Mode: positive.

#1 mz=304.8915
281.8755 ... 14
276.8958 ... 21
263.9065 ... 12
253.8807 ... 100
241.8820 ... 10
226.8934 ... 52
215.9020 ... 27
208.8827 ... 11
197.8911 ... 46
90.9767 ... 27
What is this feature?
Likely inorganic or metal-containing ion. Confidence 0.80. RT 0.2 min.

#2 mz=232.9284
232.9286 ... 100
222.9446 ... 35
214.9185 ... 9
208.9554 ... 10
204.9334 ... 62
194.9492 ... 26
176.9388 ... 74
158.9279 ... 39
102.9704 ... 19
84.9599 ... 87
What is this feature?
Likely inorganic or metal-containing ion. Confidence 0.80. RT 0.2 min.

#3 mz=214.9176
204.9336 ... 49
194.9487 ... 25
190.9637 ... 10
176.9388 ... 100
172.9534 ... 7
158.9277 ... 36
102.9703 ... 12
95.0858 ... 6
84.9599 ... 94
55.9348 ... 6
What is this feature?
Likely inorganic or metal-containing ion. Confidence 0.80. RT 0.2 min.

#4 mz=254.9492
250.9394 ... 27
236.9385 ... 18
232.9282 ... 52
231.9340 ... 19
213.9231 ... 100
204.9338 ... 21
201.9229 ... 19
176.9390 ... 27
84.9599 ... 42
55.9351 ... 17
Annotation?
Likely inorganic or metal-containing ion. Confidence 0.80. RT 0.2 min.

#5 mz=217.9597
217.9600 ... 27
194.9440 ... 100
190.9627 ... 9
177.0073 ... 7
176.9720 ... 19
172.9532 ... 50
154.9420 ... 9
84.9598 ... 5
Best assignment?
Likely inorganic or metal-containing ion. Confidence 0.80. RT 0.2 min.

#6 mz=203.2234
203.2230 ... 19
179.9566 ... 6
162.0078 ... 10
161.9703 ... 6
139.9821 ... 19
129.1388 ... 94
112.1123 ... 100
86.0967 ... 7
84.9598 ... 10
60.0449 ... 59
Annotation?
Tentatively Spermine, NCCCNCCCCNCCCN (C10H26N4, [M+H]+). Much of the strong signal is not assigned to this ion. RT 0.2 min.

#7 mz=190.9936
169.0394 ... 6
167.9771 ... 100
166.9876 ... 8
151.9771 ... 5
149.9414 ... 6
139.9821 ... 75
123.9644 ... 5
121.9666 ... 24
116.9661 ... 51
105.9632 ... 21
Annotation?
Likely inorganic or metal-containing ion. Confidence 0.80. RT 0.2 min.

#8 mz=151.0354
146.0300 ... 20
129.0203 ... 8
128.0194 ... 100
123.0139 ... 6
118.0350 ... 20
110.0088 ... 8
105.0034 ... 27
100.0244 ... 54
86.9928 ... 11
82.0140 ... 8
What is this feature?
Reads as magnesium adduct ion (MgC5H7N2O2+). Confidence 0.79. RT 0.2 min.

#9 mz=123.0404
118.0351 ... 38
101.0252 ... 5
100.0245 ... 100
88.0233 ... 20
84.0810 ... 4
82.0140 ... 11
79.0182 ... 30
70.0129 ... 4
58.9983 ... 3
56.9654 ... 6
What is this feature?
Reads as magnesium adduct ion (MgC4H7N2O+). This scan alone may not settle the call. Confidence 0.85. RT 0.2 min.

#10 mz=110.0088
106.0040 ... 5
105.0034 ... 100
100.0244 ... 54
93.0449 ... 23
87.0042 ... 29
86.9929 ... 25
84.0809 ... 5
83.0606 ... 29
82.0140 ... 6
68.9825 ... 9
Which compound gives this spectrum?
Reads as magnesium adduct ion (MgC3H4NO2+). Confidence 0.80. RT 0.2 min.

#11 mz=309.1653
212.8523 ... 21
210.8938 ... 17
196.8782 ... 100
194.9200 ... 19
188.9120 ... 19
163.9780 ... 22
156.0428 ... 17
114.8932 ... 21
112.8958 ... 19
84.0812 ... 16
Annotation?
The ion is C12H25N2O7+. This scan alone may not settle the call. Much of the strong signal is not assigned to this ion. RT 0.2 min.

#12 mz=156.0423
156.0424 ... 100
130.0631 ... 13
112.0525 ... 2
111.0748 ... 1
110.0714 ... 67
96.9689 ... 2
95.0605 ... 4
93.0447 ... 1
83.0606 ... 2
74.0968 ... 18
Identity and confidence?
Likely inorganic or metal-containing ion. This scan alone may not settle the call. Confidence 0.78. RT 0.2 min.

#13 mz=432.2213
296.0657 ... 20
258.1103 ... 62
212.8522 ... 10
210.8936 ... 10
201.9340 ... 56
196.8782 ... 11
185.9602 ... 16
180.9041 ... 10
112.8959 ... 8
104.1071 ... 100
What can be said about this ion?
Small ions: 104.1071 C5H14NO+. Formula: undetermined. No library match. RT 0.2 min.

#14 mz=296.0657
296.0658 ... 28 = precursor
236.9928 ... 28 = C5H11KO6P+ (*CCOP(=O)([O-])OCC(O)CO)
169.9858 ... 2
105.1103 ... 2
104.1071 ... 100 = C5H14NO+ choline
86.0966 ... 17 = C5H12N+
What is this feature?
[M+K]+ of C8H20NO6P, probably Glycero-3-phosphocholine, C[N+](C)(C)CCOP(=O)([O-])OCC(O)CO. Likely class: Glycerophospholipids. Confidence 0.87. RT 0.3 min.
Ranked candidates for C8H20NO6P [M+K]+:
Glycero-3-phosphocholine, C[N+](C)(C)CCOP(=O)([O-])OCC(O)CO, p=0.87
not listed, p=0.13

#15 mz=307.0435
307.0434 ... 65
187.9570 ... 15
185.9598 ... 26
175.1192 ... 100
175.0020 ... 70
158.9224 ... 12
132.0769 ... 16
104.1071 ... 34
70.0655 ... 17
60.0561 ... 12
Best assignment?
Neutral losses: C5H8O4 to 175.0020. Small ions: 104.1071 C5H14NO+, 70.0655 C4H8N+. Formula: undetermined. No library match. RT 0.3 min.

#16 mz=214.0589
214.0598 ... 17 = precursor
195.0879 ... 7
170.0754 ... 9
167.0932 ... 6
156.0771 ... 22 = C6H10N3O2+ (H3KO lost)
126.0222 ... 13
110.0714 ... 29 = C5H8N3+ (CH5KO3 lost)
95.0605 ... 9 = C5H7N2+ (CH6KNO3 lost)
90.0551 ... 100 = C3H8NO2+ (C3H5KN2O lost)
70.0655 ... 26 = C4H8N+ (C2H5KN2O3 lost)
Best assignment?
Best ion formula, uncertain: C6H13KN3O3+. This scan alone may not settle the call. Confidence 0.74. RT 0.3 min.
Ranked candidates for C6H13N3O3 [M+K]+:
Citrulline, NC(=O)NCCCC(N)C(=O)O, p=0.18
not listed, p=0.82

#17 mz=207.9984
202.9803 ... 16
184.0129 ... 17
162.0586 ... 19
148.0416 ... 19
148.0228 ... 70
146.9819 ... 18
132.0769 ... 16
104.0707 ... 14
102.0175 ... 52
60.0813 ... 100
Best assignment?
Formula: undetermined. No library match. RT 0.3 min.

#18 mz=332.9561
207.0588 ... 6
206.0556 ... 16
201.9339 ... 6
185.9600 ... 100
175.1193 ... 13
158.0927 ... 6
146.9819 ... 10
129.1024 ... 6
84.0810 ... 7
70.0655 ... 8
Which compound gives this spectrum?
Small ions: 129.1024 C6H13N2O+, 84.0810 C5H10N+, 70.0655 C4H8N+. Formula: undetermined. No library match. RT 0.3 min.

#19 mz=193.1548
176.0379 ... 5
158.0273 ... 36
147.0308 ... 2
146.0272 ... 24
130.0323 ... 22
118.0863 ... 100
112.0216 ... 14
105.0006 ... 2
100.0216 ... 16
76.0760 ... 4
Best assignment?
Best ion formula, uncertain: C8H21N2O3+. Another ion of the same compound would help confirm this. Much of the strong signal is not assigned to this ion. RT 0.3 min.

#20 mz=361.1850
361.1829 ... 100 = precursor
215.1145 ... 18 = C8H15N4O3+ (C5H10N2O3 lost)
175.1192 ... 24 = C6H15N4O2+ (C7H10N2O4 lost)
158.0928 ... 35 = C6H12N3O2+
136.0619 ... 20 = C5H6N5+
116.0707 ... 18 = C5H10NO2+
115.0868 ... 11 = C5H11N2O+
112.0871 ... 14 = C5H10N3+
100.0506 ... 17 = C3H6N3O+
70.0655 ... 26 = C4H8N+
What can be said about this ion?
Best ion formula, uncertain: C13H25N6O6+. Confidence 0.69. RT 0.3 min.

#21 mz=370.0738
249.0542 ... 14 = C8H13N2O5S+ (C3H7NO2S lost)
241.0314 ... 96 = C6H13N2O4S2+ (C5H7NO3 lost)
195.0258 ... 17
151.9837 ... 100
136.0620 ... 45
130.0500 ... 24 = C5H8NO3+
122.0272 ... 42 = C3H8NO2S+
120.0115 ... 26 = C3H6NO2S+
84.0446 ... 24 = C4H6NO+
74.0240 ... 19 = C2H4NO2+
What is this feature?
Tentatively NC(CCC(=O)NC(CSSCC(N)C(=O)O)C(=O)O)C(=O)O (C11H19N3O7S2, [M+H]+). Likely class: Carboxylic acids and derivatives. Confidence 0.60. RT 0.3 min.
Ranked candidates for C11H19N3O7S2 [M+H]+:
NC(CCC(=O)NC(CSSCC(N)C(=O)O)C(=O)O)C(=O)O, p=0.60
not listed, p=0.40

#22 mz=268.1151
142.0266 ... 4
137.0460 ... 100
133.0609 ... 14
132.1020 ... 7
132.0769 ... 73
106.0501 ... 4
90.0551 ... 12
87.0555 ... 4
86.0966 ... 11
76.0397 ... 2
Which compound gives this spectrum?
Best ion formula, uncertain: C11H19NNaO5+. Another ion of the same compound would help confirm this. RT 0.3 min.

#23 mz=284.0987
159.0279 ... 4
156.0770 ... 2
152.0569 ... 4
149.0643 ... 3
148.0606 ... 100 = C5H10NO4+ (C5H4N4O lost)
137.0460 ... 47 = C5H5N4O+ (C5H9NO4 lost)
130.0501 ... 46 = C5H8NO3+ (C5H6N4O2 lost)
110.0714 ... 2
102.0551 ... 23 = C4H8NO2+ (C6H6N4O3 lost)
84.0446 ... 31 = C4H6NO+
What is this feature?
C10H14N5O5+; most likely C10H13N5O5 as [M+H]+. No structure assigned. This scan alone may not settle the call. Confidence 0.70. RT 0.3 min.
Ranked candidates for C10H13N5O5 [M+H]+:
Crotonoside, Nc1nc(O)nc2c1ncn2C1OC(CO)C(O)C1O, p=0.10
Guanosine, Nc1nc2c(ncn2C2OC(CO)C(O)C2O)c(=O)[nH]1, p=0.04
7-beta-Ribofuranosylguanine, Nc1nc2ncn(C3OC(CO)C(O)C3O)c2c(=O)[nH]1, p=0.04
not listed, p=0.82

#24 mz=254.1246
208.0973 ... 1
138.0504 ... 2
137.0460 ... 100 = C5H5N4O+ (C5H11NO2 lost)
130.0502 ... 1
126.0221 ... 7
122.0272 ... 1
118.0864 ... 12 = C5H12NO2+ (C5H4N4O lost)
72.0811 ... 11 = C4H10N+ (C6H6N4O3 lost)
Identity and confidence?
Best ion formula, uncertain: C10H16N5O3+. Confidence 0.71. RT 0.3 min.
Ranked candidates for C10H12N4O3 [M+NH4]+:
Didanosine, O=c1nc[nH]c2c1ncn2C1CCC(CO)O1, p=0.30
not listed, p=0.70

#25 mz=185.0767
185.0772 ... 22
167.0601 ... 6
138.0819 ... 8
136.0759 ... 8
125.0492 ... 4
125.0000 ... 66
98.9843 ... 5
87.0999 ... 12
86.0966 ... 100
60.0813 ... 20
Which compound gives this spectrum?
The ion is C5H15NO4P+. What was isolated is the M+1 isotope of that ion. Confidence 0.98. RT 0.3 min.

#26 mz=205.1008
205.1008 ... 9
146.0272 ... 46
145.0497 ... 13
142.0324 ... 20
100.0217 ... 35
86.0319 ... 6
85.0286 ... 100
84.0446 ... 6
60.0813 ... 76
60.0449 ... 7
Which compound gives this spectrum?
Neutral losses: C3H9N to 146.0272. Candidate ion formulas, none certain: C8H17N2O2S+ 0.57. The first would be C8H16N2O2S as [M+H]+. If C8H17N2O2S+: fragments: 146.0272 C5H8NO2S+, 142.0324 C6H8NOS+, 100.0217 C4H6NS+, 85.0286 C4H5O2+, 84.0446 C4H6NO+, 60.0813 C3H10N+, 60.0449 C2H6NO+. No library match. RT 0.3 min.

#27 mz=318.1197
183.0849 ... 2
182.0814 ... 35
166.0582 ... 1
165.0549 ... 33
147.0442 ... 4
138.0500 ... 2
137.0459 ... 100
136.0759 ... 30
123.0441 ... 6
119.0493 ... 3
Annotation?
Candidate ion formulas, none certain: C14H24NO3S2+ 0.76; C14H16N5O4+ 0.24. The first would be C14H23NO3S2 as [M+H]+. If C14H24NO3S2+: fragments: 182.0814 C9H12NO3+, 165.0549 C9H9O3+, 147.0442 C9H7O2+, 137.0459 C5H13S2+, 136.0759 C8H10NO+, 123.0441 C7H7O2+. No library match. RT 0.3 min.

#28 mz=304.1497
304.1515 ... 28 = precursor
199.1081 ... 24 = C9H15N2O3+ (C3H7NO3 lost)
189.1236 ... 42 = C8H17N2O3+ (C4H5NO3 lost)
147.1130 ... 59 = C6H15N2O2+ (C6H7NO4 lost)
130.0865 ... 35 = C6H12NO2+ (C6H10N2O4 lost)
129.1025 ... 22 = C6H13N2O+ (C6H9NO5 lost)
86.0966 ... 16 = C5H12N+
84.0810 ... 100 = C5H10N+
72.0811 ... 26 = C4H10N+
70.0655 ... 27 = C4H8N+
What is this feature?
Best ion formula, uncertain: C12H22N3O6+. Confidence 0.79. RT 0.4 min.

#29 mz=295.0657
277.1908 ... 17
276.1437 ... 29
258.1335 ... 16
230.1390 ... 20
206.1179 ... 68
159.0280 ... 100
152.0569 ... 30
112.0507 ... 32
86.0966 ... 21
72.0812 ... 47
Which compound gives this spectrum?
Best ion formula, uncertain: C10H8N8NaO2+. Another ion of the same compound would help confirm this. Much of the strong signal is not assigned to this ion. RT 0.4 min.

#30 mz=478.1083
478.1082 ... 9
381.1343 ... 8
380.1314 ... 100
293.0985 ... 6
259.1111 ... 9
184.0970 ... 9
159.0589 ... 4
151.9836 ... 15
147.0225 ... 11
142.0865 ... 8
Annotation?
Neutral losses: H3PO4 to 380.1314. Small ions: 142.0865 C7H12NO2+. Formula: undetermined. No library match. RT 0.4 min.

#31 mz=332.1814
332.1830 ... 92 = precursor
159.0280 ... 27
132.1021 ... 73 = C6H14NO2+
129.1023 ... 31 = C6H13N2O+
116.0707 ... 24 = C5H10NO2+
98.0602 ... 30 = C5H8NO+
86.0966 ... 100 = C5H12N+
84.0810 ... 30 = C5H10N+
70.0655 ... 33 = C4H8N+
60.0813 ... 38 = C3H10N+
Best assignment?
Best ion formula, uncertain: C14H26N3O6+. Confidence 0.53. RT 0.4 min.

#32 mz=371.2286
371.2297 ... 100 = precursor
326.2075 ... 26 = C16H28N3O4+ (CH3NO lost)
308.1969 ... 7 = C16H26N3O3+ (CH5NO2 lost)
157.0974 ... 6 = C7H13N2O2+
136.0622 ... 6
132.1020 ... 14 = C6H14NO2+
114.0664 ... 15 = C4H8N3O+
86.0966 ... 27 = C5H12N+
84.0810 ... 12 = C5H10N+
70.0655 ... 13 = C4H8N+
Best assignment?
Best ion formula, uncertain: C17H31N4O5+. Another ion of the same compound would help confirm this. Confidence 0.63. RT 0.4 min.

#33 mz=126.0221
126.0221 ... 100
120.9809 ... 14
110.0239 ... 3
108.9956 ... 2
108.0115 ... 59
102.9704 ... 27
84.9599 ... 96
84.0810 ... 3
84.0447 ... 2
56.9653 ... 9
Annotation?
The ion is C2H8NO3S+. Possibly formed in the source. RT 0.4 min.

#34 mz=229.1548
229.1550 ... 100 = precursor
186.1060 ... 4
172.9523 ... 5
142.0865 ... 14 = C7H12NO2+ (C4H9NO lost)
127.0326 ... 7
86.0966 ... 6 = C5H12N+ (C6H9NO3 lost)
84.0810 ... 7 = C5H10N+ (C6H11NO3 lost)
72.0811 ... 3 = C4H10N+ (C7H11NO3 lost)
70.0655 ... 15 = C4H8N+ (C7H13NO3 lost)
60.0813 ... 5 = C3H10N+ (C8H11NO3 lost)
What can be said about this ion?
Best ion formula, uncertain: C11H21N2O3+. Confidence 0.88. RT 0.4 min.
Ranked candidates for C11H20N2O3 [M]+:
Tmap, CC(C(=O)N1CCCC1C(=O)[O-])[N+](C)(C)C, p=0.15
not listed, p=0.85
